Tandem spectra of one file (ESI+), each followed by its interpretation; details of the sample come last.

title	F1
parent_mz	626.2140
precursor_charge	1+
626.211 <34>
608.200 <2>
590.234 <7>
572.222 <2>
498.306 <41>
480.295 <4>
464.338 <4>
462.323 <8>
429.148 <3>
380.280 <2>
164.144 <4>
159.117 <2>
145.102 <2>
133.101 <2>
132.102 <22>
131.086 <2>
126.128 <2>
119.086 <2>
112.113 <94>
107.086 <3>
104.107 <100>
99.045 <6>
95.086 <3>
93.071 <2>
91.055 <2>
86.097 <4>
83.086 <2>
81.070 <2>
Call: Fragments with one fitting formula: 132.102 C6H14NO2+, 112.113 C7H14N+, 104.107 C5H14NO+, 99.045 C5H7O2+. No formula scored well. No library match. RT 8.3 min.

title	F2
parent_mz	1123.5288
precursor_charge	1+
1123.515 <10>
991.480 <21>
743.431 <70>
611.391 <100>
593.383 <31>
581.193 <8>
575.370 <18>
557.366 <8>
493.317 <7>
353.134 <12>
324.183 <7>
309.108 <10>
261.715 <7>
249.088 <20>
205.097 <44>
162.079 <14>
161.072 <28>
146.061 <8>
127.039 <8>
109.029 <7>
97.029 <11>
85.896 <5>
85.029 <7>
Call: Fragments with one fitting formula: 127.039 C6H7O3+, 109.029 C6H5O2+, 97.029 C5H5O2+, 85.029 C4H5O2+. No formula scored well. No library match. RT 8.3 min.

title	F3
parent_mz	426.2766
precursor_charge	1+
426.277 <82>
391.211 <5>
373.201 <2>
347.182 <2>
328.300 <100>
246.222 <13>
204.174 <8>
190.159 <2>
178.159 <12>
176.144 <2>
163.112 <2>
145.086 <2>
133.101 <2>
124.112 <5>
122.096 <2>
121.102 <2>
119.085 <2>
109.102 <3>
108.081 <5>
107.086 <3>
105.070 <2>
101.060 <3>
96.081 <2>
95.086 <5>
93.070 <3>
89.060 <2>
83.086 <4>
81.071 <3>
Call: Neutral losses: H3PO4 to 328.300. Fragments with one fitting formula: 124.112 C8H14N+, 108.081 C7H10N+. Formula candidates: C23H41NO4P+ (83% of fragment height). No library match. RT 8.4 min.

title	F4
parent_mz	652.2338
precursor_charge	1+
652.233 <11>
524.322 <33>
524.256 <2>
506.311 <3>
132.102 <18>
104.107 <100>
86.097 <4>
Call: Fragments with one fitting formula: 132.102 C6H14NO2+, 104.107 C5H14NO+. No formula scored well. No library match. RT 8.5 min.

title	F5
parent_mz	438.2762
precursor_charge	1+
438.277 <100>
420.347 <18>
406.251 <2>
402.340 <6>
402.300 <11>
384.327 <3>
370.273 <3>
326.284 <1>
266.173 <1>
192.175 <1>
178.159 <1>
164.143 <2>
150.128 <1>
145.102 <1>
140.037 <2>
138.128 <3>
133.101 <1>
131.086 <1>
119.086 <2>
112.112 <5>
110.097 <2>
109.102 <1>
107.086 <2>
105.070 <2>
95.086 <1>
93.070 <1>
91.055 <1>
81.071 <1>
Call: Neutral losses: CH4O to 406.251, HCl to 402.300. Fragments with one fitting formula: 150.128 C10H16N+, 145.102 C11H13+, 138.128 C9H16N+, 133.101 C10H13+, 131.086 C10H11+, 119.086 C9H11+, 112.112 C7H14N+, 110.097 C7H12N+, 109.102 C8H13+, 107.086 C8H11+, 105.070 C8H9+, 95.086 C7H11+, 93.070 C7H9+, 81.071 C6H9+. No formula scored well. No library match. RT 8.5 min.

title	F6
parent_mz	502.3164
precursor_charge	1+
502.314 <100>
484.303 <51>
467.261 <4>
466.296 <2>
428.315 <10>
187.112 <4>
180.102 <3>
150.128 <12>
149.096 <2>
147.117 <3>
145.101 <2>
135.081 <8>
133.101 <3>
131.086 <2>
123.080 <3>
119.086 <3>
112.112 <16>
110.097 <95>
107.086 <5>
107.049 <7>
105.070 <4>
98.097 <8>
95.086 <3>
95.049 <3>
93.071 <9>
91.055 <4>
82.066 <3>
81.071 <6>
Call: Fragments with one fitting formula: 150.128 C10H16N+, 135.081 C9H11O+, 112.112 C7H14N+, 110.097 C7H12N+, 107.086 C8H11+, 107.049 C7H7O+, 98.097 C6H12N+, 93.071 C7H9+, 81.071 C6H9+. No formula scored well. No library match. RT 8.7 min.

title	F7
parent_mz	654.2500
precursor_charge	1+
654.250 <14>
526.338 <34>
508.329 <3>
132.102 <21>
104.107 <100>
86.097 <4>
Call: Fragments with one fitting formula: 132.102 C6H14NO2+, 104.107 C5H14NO+. No formula scored well. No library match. RT 8.7 min.

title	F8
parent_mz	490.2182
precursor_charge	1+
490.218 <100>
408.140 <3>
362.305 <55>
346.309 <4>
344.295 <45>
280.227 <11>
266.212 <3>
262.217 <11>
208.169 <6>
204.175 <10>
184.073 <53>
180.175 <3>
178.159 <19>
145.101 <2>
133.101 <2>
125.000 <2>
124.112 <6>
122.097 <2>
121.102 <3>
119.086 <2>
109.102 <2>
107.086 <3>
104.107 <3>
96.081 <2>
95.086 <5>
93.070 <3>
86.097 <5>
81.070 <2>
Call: Fragments with one fitting formula: 124.112 C8H14N+, 107.086 C8H11+, 104.107 C5H14NO+, 95.086 C7H11+, 93.070 C7H9+, 86.097 C5H12N+. No formula scored well. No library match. RT 8.8 min.

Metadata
Source given for the study: environmental samples
Mass spectrometer: Q Exactive
Preparation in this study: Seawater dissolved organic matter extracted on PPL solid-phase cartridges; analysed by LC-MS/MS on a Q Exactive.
Extract: PPL solid phase extraction
Material: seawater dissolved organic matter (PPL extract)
Setting: coastal survey (SMART)
Project: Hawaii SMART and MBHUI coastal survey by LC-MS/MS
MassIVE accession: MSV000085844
